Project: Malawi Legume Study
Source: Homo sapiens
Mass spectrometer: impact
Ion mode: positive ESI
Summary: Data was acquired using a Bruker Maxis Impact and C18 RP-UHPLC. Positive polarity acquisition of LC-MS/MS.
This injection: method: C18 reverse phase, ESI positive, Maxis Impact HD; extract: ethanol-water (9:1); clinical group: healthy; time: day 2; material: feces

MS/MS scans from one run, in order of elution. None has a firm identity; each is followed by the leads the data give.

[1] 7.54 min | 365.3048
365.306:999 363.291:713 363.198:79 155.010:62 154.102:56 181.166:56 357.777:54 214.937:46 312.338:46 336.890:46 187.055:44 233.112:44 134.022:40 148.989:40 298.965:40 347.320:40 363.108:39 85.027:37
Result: Best ion formula, uncertain: C23H41O3+. This scan alone may not settle the call.

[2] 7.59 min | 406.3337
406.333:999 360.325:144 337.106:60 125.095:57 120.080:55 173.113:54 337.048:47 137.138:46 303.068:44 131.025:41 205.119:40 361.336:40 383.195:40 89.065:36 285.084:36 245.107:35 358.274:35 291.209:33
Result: Best ion formula, uncertain: C25H44NO3+.

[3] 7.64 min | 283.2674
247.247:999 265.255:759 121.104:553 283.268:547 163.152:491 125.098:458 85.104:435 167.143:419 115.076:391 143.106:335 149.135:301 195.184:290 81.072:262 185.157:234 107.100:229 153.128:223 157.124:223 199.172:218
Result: Precursor loses 2 H2O to 247.247.

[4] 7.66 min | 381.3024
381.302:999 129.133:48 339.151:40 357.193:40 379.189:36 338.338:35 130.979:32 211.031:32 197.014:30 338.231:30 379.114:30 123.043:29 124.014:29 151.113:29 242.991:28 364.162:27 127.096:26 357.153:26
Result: Best ion formula, uncertain: C23H41O4+. This scan alone may not settle the call.

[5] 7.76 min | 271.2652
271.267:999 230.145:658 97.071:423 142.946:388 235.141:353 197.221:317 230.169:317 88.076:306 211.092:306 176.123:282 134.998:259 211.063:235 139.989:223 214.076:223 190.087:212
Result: Best ion formula, uncertain: C17H35O2+. This scan alone may not settle the call.

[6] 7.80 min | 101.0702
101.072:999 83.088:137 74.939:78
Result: Ion formula C4H9N2O+; adduct and structure open. This scan alone may not settle the call.

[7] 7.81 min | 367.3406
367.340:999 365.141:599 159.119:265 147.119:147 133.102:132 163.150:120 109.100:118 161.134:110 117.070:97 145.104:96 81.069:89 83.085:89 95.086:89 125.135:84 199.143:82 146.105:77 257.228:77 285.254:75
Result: By mass alone: 161.134 C12H17+, 133.102 C10H13+, 117.070 C9H9+, 95.086 C7H11+, 83.085 C6H11+.

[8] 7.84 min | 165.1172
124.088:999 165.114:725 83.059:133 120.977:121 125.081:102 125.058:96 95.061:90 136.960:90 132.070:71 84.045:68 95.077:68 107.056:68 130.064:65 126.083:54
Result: Unassigned.

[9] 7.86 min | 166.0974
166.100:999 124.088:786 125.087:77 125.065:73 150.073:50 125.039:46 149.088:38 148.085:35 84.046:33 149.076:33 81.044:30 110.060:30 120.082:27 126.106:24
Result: Precursor loses C2H2O to 124.088. Formula candidates: C8H12N3O+ (score 0.59, explains 43%). The first would be C8H11N3O as [M+H]+. Under C8H12N3O+: peaks explained: 124.088 C6H10N3+, 84.046 C4H6NO+.

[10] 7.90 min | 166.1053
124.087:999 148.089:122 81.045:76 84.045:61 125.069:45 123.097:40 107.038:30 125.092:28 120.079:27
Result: Not annotated.

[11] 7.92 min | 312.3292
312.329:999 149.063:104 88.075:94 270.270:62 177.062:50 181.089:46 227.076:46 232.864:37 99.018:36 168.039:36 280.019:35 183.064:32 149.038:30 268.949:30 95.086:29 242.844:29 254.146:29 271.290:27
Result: Best ion formula, uncertain: C20H42NO+. This scan alone may not settle the call.

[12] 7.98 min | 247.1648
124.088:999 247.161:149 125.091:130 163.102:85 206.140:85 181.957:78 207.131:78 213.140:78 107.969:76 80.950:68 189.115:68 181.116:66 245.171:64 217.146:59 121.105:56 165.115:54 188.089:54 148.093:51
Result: Best ion formula, uncertain: C12H19N6+. This scan alone may not settle the call. (p = 0.85).
Annotated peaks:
  124.088 C6H10N3+
  165.115 C8H13N4+ (C4H6N2 lost)
  189.115 C10H13N4+ (C2H6N2 lost)
  206.140 C10H16N5+ (C2H3N lost)

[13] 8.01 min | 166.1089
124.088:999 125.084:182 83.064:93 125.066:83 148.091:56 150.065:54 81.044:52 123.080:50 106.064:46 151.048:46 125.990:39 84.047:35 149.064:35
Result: By mass alone: 81.044 C4H5N2+. Formula candidates: C7H12N5+ (score 0.35, explains 42%).

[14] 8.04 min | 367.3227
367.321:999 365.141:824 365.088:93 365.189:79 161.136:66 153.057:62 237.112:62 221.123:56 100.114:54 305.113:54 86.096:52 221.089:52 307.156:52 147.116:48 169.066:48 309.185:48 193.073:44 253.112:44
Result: Best ion formula, uncertain: C23H43O3+. This scan alone may not settle the call.

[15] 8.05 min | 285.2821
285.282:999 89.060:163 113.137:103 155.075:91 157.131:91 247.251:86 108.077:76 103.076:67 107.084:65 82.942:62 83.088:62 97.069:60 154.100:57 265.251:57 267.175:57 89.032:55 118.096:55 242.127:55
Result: By mass alone: 103.076 C5H11O2+.

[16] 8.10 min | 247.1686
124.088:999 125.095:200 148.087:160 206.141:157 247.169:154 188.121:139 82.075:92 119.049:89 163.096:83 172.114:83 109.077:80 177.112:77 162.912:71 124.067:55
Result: Best ion formula, uncertain: C12H19N6+. This scan alone may not settle the call. (p = 0.84).
Annotated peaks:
  124.088 C6H10N3+
  148.087 C8H10N3+ (C4H9N3 lost)
  206.141 C10H16N5+ (C2H3N lost)
  247.169 C12H19N6+ (precursor)

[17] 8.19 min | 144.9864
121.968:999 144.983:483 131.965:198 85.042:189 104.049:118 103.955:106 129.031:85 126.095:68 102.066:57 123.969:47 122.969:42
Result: Reads as inorganic or metal-containing ion. (p = 0.80)

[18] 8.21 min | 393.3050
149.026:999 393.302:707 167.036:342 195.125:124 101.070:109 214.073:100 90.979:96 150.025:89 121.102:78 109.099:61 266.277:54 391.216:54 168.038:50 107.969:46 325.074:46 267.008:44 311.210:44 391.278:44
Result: By mass alone: 121.102 C9H13+, 101.070 C4H9N2O+.

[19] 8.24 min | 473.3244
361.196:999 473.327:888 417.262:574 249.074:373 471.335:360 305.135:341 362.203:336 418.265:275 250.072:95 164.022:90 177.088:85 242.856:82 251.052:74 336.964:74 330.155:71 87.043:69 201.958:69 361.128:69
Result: Best ion formula, uncertain: C29H45O5+. Much of the strong signal is not assigned to this ion.

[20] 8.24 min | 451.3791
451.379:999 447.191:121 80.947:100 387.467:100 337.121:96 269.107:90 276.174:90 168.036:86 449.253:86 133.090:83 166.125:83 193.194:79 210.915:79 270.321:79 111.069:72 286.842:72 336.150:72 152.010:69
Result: Best ion formula, uncertain: C26H52NaO4+. This ion alone may not settle the call.

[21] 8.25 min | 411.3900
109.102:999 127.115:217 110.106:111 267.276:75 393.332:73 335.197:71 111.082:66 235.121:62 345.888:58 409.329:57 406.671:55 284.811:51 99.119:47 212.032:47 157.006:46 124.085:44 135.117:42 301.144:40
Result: By mass alone: 111.082 C7H11O+, 109.102 C8H13+.

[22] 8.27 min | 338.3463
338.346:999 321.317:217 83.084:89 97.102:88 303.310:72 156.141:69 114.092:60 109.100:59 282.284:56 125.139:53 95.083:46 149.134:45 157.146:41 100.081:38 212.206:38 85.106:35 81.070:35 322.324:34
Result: Precursor loses H2O + NH3 to 303.310, C4H8 to 282.284. By mass alone: 97.102 C7H13+, 81.070 C6H9+.

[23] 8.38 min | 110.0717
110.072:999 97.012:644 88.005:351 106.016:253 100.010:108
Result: Likely formula C5H7N3 ([M+H]+, ion C5H8N3+).

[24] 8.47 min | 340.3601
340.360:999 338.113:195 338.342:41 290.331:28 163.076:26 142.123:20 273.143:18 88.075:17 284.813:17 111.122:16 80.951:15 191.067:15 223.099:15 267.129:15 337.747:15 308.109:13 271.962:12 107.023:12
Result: Best ion formula, uncertain: C22H46NO+. This scan alone may not settle the call.

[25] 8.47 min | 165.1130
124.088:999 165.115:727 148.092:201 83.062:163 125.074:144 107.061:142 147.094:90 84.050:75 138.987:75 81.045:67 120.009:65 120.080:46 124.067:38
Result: Best ion formula, uncertain: C8H13N4+. This scan alone may not settle the call.
